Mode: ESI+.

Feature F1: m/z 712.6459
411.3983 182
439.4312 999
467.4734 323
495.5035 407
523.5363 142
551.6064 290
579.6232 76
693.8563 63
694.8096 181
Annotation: The ion is C43H86NO6+. This scan alone may not settle the call. Much of the strong signal is not assigned to this ion. RT 1567 s.

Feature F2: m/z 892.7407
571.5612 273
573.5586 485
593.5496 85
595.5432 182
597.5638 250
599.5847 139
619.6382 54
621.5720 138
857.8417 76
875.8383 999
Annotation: Ion formula probably C57H98NO6+. RT 1574 s.

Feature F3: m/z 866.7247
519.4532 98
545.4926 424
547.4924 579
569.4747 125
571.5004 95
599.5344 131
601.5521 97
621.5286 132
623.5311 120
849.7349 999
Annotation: The ion is C55H96NO6+. This scan alone may not settle the call. RT 1575 s.

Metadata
MS platform: LTQ Velos ETD
Method: LC-MS/MS lipidomics positive mode
Run type: pooled QC
Dataset: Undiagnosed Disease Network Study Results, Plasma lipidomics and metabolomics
